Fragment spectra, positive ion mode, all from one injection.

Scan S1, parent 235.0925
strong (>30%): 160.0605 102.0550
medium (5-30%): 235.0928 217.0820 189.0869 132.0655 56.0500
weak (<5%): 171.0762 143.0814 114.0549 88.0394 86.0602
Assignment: [M+H]+ of C8H14N2O6, probably Ethylenediaminetriacetic acid, O=C(O)CNCCN(CC(=O)O)CC(=O)O. Class: Carboxylic acids and derivatives. Observed at 22 s.
Peak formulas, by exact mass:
56.0500 C3H6N+
88.0394 C3H6NO2+
102.0550 C4H8NO2+ from *CCNCC(=O)O
132.0655 C5H10NO3+
160.0605 C6H10NO4+ from *CCN(CC(=O)O)CC(=O)O
189.0869 C7H13N2O4+
217.0820 C8H13N2O5+
235.0928 C8H15N2O6+ precursor
Candidates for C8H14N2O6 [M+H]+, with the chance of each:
0.71 Ethylenediaminetriacetic acid, O=C(O)CNCCN(CC(=O)O)CC(=O)O
0.29 other

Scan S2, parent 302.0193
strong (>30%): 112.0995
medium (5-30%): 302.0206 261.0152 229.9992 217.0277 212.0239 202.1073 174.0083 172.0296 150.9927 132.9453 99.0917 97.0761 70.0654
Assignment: Low-mass fragments fit 99.0917 C5H11N2+, 97.0761 C5H9N2+, 70.0654 C4H8N+. Formula: undetermined. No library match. Observed at 25 s.

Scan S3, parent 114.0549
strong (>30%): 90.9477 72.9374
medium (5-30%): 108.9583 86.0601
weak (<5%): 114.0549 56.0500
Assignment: Tentative composition C5H8NO2+. Some main peaks are unassigned, so the spectrum may be mixed. Observed at 27 s.

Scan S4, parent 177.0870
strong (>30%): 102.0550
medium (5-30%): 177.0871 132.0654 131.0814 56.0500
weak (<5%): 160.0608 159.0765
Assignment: [M+H]+ of C6H12N2O4, probably Ethylenediaminediacetic acid, O=C(O)CNCCNCC(=O)O. Class: Carboxylic acids and derivatives. Observed at 27 s.
Peak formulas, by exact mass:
56.0500 C3H6N+
102.0550 C4H8NO2+ from *CCNCC(=O)O
131.0814 C5H11N2O2+
132.0654 C5H10NO3+
177.0871 C6H13N2O4+ precursor
Candidates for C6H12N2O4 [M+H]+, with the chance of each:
0.72 Ethylenediaminediacetic acid, O=C(O)CNCCNCC(=O)O
0.11 2-[2-aminoethyl(carboxymethyl)amino]acetic acid, NCCN(CC(=O)O)CC(=O)O
0.17 other

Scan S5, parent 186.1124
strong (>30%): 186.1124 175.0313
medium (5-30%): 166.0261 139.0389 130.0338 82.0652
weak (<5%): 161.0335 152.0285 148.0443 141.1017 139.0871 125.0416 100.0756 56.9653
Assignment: The ion is C9H16NO3+. A better scan would help confirm this. Observed at 27 s.

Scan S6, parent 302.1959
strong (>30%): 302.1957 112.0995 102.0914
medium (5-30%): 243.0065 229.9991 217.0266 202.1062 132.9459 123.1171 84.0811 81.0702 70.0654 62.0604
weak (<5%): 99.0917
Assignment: C15H28NO5+; most likely C15H27NO5 as [M+H]+. No structure assigned. A better scan would help confirm this. Observed at 31 s.
Peak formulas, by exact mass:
62.0604 C2H8NO+
70.0654 C4H8N+
81.0702 C6H9+
84.0811 C5H10N+
102.0914 C5H12NO+
123.1171 C9H15+
302.1957 C15H28NO5+ precursor
Candidates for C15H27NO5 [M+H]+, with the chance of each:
0.39 CC1(C)CC(OC(=O)CCC(=O)O)CC(C)(C)N1CCO
0.08 CCON1C(C)(C)CC(OC(=O)CCC(=O)O)CC1(C)C
0.04 CC(O)N1C(C)(C)CC(OC(=O)CCC(=O)O)CC1(C)C
0.49 other

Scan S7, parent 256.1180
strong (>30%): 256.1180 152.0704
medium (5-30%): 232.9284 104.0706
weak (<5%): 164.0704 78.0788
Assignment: Tentative composition C12H18NO5+. Observed at 36 s.
Peak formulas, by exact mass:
104.0706 C4H10NO2+
152.0704 C8H10NO2+
164.0704 C9H10NO2+
256.1180 C12H18NO5+ precursor

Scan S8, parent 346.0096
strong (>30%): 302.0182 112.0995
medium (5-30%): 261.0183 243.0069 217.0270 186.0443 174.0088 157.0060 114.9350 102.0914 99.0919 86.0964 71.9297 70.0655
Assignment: Low-mass fragments fit 102.0914 C5H12NO+, 99.0919 C5H11N2+, 86.0964 C5H12N+, 70.0655 C4H8N+. Formula: undetermined. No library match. Observed at 39 s.

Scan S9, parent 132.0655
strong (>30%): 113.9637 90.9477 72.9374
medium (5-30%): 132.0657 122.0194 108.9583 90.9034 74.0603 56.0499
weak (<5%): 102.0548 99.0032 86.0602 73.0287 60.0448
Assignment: The ion is C5H10NO3+. May be an in-source fragment. Some main peaks are unassigned, so the spectrum may be mixed. Observed at 43 s.

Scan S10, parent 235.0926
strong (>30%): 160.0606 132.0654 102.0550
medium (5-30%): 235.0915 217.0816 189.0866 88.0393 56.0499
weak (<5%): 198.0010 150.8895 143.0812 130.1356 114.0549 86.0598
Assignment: [M+H]+ of C8H14N2O6, probably Ethylenediaminetriacetic acid, O=C(O)CNCCN(CC(=O)O)CC(=O)O. Class: Carboxylic acids and derivatives. Observed at 45 s.
Peak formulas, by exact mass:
56.0499 C3H6N+
86.0598 C4H8NO+
88.0393 C3H6NO2+
102.0550 C4H8NO2+ from *CCNCC(=O)O
132.0654 C5H10NO3+
143.0812 C6H11N2O2+
160.0606 C6H10NO4+ from *CCN(CC(=O)O)CC(=O)O
189.0866 C7H13N2O4+
217.0816 C8H13N2O5+
235.0915 C8H15N2O6+ precursor
Candidates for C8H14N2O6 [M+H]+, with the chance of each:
0.71 Ethylenediaminetriacetic acid, O=C(O)CNCCN(CC(=O)O)CC(=O)O
0.29 other

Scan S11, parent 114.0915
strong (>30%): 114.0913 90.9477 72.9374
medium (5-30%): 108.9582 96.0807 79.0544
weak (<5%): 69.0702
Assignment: Tentative composition C6H12NO+. Some main peaks are unassigned, so the spectrum may be mixed. Observed at 54 s.

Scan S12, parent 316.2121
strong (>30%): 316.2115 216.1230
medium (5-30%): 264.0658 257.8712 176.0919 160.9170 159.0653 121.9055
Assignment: [M+H]+ of C16H29NO5; best candidate, uncertain: COC(=O)CCC(=O)OCCN1C(C)(C)CC(O)CC1(C)C. Observed at 64 s.
Peak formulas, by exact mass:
159.0653 C7H11O4+
176.0919 C7H14NO4+
216.1230 C10H18NO4+
316.2115 C16H30NO5+ precursor
Candidates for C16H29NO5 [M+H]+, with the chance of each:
0.62 COC(=O)CCC(=O)OCCN1C(C)(C)CC(O)CC1(C)C
0.06 C=C(CC(=O)OC)OOCCN1C(C)(C)CC(O)CC1(C)C
0.03 COC(=O)CCC(=O)OCCN1C(C)(C)CCC(O)C1(C)C
0.29 other

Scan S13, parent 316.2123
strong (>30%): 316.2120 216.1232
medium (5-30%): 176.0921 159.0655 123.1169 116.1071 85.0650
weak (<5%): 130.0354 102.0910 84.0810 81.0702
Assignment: [M+H]+ of C16H29NO5; best candidate, uncertain: COC(=O)CCC(=O)OCCN1C(C)(C)CC(O)CC1(C)C. Observed at 87 s.
Peak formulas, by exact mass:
81.0702 C6H9+
84.0810 C5H10N+
85.0650 C5H9O+
102.0910 C5H12NO+
116.1071 C6H14NO+
123.1169 C9H15+
159.0655 C7H11O4+
176.0921 C7H14NO4+
216.1232 C10H18NO4+
316.2120 C16H30NO5+ precursor
Candidates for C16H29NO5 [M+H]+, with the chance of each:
0.65 COC(=O)CCC(=O)OCCN1C(C)(C)CC(O)CC1(C)C
0.06 C=C(CC(=O)OC)OOCCN1C(C)(C)CC(O)CC1(C)C
0.03 COC(=O)CCC(=O)OCCN1C(C)(C)CCC(O)C1(C)C
0.26 other

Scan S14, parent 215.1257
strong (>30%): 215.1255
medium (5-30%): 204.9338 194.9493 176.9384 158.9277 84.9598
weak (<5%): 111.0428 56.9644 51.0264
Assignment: Reads as inorganic or metal-containing ion. Observed at 118 s.

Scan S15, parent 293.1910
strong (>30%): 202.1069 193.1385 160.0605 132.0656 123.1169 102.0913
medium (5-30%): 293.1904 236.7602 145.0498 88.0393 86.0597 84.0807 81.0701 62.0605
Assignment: Low-mass fragments fit 132.0656 C5H10NO3+, 123.1169 C9H15+, 102.0913 C5H12NO+, 88.0393 C3H6NO2+, 86.0597 C4H8NO+, 84.0807 C5H10N+, 81.0701 C6H9+, 62.0605 C2H8NO+. Formula: undetermined. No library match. Observed at 140 s.

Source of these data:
Source given for the study: environmental samples
Acquired on: Q Exactive
Run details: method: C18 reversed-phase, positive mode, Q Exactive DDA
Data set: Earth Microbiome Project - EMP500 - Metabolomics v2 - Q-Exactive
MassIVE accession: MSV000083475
